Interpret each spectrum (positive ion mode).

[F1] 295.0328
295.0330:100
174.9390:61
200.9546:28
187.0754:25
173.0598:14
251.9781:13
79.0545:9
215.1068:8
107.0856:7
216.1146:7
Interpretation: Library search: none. Tentative formulas, best first: C14H16BrO2+, score 0.84. If C14H16BrO2+: fragments: 215.1068 C14H15O2+, 200.9546 C7H6BrO2+, 187.0754 C12H11O2+, 174.9390 C5H4BrO2+, 173.0598 C11H9O2+, 107.0856 C8H11+, 79.0545 C6H7+. Observed at 10.1 min.

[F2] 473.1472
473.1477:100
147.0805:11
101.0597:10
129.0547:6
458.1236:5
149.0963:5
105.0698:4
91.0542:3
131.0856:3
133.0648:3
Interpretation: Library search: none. Tentative formulas, best first: C21H29O10S+, score 0.81. Top candidate: [M+H]+ of C21H28O10S. If C21H29O10S+: peaks explained: 149.0963 C10H13O+, 147.0805 C10H11O+, 133.0648 C9H9O+, 131.0856 C10H11+, 129.0547 C6H9O3+, 105.0698 C8H9+, 101.0597 C5H9O2+, 91.0542 C7H7+. Observed at 10.2 min.

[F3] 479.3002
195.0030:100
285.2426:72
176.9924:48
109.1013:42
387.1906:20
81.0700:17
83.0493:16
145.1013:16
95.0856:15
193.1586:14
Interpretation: The ion is C27H43O7+. Observed at 10.2 min.
Fragment ions: 285.2426 C17H33O3+; 193.1586 C13H21O+; 145.1013 C11H13+; 109.1013 C8H13+; 95.0856 C7H11+; 83.0493 C5H7O+; 81.0700 C6H9+

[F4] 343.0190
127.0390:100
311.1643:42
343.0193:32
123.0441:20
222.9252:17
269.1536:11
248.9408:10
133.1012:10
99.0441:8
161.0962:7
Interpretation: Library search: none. No formula scored well. Low-mass fragments fit 133.1012 C10H13+, 127.0390 C6H7O3+, 123.0441 C7H7O2+, 99.0441 C5H7O2+. Observed at 10.2 min.

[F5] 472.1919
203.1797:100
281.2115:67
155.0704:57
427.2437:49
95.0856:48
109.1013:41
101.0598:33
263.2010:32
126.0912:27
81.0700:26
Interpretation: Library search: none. Tentative formulas, best first: C20H30N3O10+, score 0.08. Low-mass fragments fit 155.0704 C8H11O3+, 126.0912 C7H12NO+, 109.1013 C8H13+, 101.0598 C5H9O2+, 95.0856 C7H11+, 81.0700 C6H9+. Observed at 10.5 min.

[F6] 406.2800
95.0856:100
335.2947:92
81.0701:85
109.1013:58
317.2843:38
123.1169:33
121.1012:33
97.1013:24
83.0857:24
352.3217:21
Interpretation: Tentative composition C20H40NO7+. Observed at 10.5 min.
Fragment ions: 123.1169 C9H15+; 121.1012 C9H13+; 109.1013 C8H13+; 97.1013 C7H13+; 95.0856 C7H11+; 83.0857 C6H11+; 81.0701 C6H9+

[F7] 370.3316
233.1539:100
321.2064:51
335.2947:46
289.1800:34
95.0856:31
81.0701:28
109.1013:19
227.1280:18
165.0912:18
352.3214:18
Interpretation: Tentative composition C22H44NO3+. Observed at 10.6 min.

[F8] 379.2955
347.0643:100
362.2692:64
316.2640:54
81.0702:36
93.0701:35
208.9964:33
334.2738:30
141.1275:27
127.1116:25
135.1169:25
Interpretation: Tentative composition C22H39N2O3+. Observed at 10.8 min.
Fragment ions: 362.2692 C22H36NO3+ (loss of NH3); 334.2738 C21H36NO2+ (loss of CH3NO); 316.2640 C21H34NO+ (loss of CH5NO2); 141.1275 C9H17O+; 135.1169 C10H15+; 127.1116 C8H15O+; 93.0701 C7H9+; 81.0702 C6H9+

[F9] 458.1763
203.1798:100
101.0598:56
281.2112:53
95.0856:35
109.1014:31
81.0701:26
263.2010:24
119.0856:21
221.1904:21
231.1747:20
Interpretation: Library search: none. Tentative formulas, best first: C21H33NO6PS+, score 0.10. Low-mass fragments fit 119.0856 C9H11+, 109.1014 C8H13+, 101.0598 C5H9O2+, 95.0856 C7H11+, 81.0701 C6H9+. Observed at 10.9 min.

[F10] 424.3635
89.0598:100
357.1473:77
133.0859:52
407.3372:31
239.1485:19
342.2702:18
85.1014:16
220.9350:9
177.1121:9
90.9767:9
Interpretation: [M+NH4]+ of C22H46O6; a weak lead is Laureth-5, CCCCCCCCCCCCOCCOCCOCCOCCOCCO or something close to it. Likely class: Organooxygen compounds. Observed at 13.0 min.
Fragment ions: 407.3372 C22H47O6+ (loss of NH3); 239.1485 C10H23O6+; 85.1014 C6H13+
Candidates for C22H46O6 [M+NH4]+, with the chance of each: 57% Laureth-5, CCCCCCCCCCCCOCCOCCOCCOCCOCCO; 3% CCCCCCCC(C)CCCOCCOCCOCCOCCOCCO; 3% CCCCCCCCC(C)CCOCCOCCOCCOCCOCCO; 37% none of these

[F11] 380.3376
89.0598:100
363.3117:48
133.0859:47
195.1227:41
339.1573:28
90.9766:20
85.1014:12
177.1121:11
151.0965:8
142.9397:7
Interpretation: [M+NH4]+ of C20H42O5; probably 3,6,9,12-Tetraoxatetracosan-1-ol, CCCCCCCCCCCCOCCOCCOCCOCCO or a near isomer. Observed at 13.0 min.
Fragment ions: 363.3117 C20H43O5+ (loss of NH3); 195.1227 C8H19O5+; 151.0965 C6H15O4+; 85.1014 C6H13+
Candidates for C20H42O5 [M+NH4]+, with the chance of each: 40% 3,6,9,12-Tetraoxatetracosan-1-ol, CCCCCCCCCCCCOCCOCCOCCOCCO; 6% 2-[2-[2-[2-(3-methylundecoxy)ethoxy]ethoxy]ethoxy]ethanol, CCCCCCCCC(C)CCOCCOCCOCCOCCO; 54% none of these

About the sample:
Source given for the study: Ocean Environmental Samples
Instrument: Q Exactive
Method: Q Exactive LC-MS
Title: 220420 PlumesBlooms EnvMetabOrbi
MassIVE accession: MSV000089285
